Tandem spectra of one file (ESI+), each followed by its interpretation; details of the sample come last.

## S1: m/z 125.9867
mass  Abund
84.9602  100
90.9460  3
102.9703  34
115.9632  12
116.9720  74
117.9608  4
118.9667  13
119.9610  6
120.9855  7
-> Likely inorganic or metal-containing ion. (p = 0.80). It comes off at 618 s.

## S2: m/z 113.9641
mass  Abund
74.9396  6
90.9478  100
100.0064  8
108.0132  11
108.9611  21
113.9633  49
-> Likely iron adduct ion: FeC2H4NO+. A better scan would help confirm this. (p = 0.91). It comes off at 621 s.

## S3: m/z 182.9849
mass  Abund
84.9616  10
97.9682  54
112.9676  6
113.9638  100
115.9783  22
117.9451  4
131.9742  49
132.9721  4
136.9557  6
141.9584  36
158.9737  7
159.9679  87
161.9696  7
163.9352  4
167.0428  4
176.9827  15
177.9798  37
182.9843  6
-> Likely inorganic or metal-containing ion. (p = 0.80). It comes off at 623 s.

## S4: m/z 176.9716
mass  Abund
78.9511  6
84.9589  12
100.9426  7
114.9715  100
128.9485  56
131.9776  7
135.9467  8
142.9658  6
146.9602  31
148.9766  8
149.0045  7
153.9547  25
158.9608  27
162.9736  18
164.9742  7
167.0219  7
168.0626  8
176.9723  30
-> Likely inorganic or metal-containing ion. (p = 0.80). It comes off at 625 s.

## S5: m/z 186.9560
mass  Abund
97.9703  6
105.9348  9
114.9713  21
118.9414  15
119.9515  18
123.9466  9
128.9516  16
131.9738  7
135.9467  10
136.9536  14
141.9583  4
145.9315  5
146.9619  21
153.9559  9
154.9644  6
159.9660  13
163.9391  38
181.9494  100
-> Likely inorganic or metal-containing ion. (p = 0.80). It comes off at 625 s.

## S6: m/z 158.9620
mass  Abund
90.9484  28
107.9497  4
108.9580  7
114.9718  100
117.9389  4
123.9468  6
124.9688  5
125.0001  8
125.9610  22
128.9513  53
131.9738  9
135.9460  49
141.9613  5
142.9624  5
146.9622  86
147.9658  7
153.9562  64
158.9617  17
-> Likely inorganic or metal-containing ion. (p = 0.80). It comes off at 627 s.

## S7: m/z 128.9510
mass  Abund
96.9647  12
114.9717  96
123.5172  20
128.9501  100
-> Likely iron adduct ion: FeC2H3NO2+. (p = 0.96). It comes off at 628 s.

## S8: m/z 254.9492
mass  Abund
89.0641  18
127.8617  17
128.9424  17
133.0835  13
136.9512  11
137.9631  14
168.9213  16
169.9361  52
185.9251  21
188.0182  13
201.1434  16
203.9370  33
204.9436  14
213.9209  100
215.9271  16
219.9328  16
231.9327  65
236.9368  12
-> Likely inorganic or metal-containing ion. (p = 0.80). It comes off at 629 s.

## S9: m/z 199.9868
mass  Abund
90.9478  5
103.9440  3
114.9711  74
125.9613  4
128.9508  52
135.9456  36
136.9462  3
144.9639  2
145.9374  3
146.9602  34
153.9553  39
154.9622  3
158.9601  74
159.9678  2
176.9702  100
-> Likely inorganic or metal-containing ion. (p = 0.80). It comes off at 629 s.

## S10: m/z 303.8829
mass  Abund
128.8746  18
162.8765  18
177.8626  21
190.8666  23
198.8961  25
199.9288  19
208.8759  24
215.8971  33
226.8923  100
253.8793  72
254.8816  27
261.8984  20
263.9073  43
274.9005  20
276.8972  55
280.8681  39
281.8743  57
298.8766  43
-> Ion formula probably C4H5Cl2KNO6S+. A better scan would help confirm this. Some main peaks are unassigned, so the spectrum may be mixed. It comes off at 631 s.

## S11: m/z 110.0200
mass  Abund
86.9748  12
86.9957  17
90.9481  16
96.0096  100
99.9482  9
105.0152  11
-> Likely magnesium adduct ion: MgC2H4N3O+. A better scan would help confirm this. (p = 0.90). It comes off at 631 s.

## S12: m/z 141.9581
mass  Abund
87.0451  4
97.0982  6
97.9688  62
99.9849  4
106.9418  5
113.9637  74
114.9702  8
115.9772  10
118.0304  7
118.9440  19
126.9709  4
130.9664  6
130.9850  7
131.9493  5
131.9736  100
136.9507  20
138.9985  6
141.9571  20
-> Likely inorganic or metal-containing ion. (p = 0.80). It comes off at 631 s.

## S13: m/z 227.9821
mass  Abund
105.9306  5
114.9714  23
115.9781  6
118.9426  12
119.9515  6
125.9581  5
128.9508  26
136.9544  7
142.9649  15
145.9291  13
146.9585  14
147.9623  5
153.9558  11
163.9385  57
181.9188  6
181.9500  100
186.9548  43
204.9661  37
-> Likely inorganic or metal-containing ion. (p = 0.80). It comes off at 631 s.

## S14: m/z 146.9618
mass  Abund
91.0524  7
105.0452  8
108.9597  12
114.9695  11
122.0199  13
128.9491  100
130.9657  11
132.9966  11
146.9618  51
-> Likely inorganic or metal-containing ion. (p = 0.80). It comes off at 637 s.

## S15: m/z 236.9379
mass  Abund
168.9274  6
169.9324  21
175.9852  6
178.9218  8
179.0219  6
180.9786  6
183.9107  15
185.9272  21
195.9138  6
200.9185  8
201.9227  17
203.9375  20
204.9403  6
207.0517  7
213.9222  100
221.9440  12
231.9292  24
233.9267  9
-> Likely inorganic or metal-containing ion. (p = 0.80). It comes off at 639 s.

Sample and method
Source: Homo sapiens
MS platform: maXis
Material: feces (swab extract)
Extract: 90% ethanol
Method: RP C18 LC-MS/MS positive, maXis qTOF
Data set: AMG 500 antibiotics 09222016
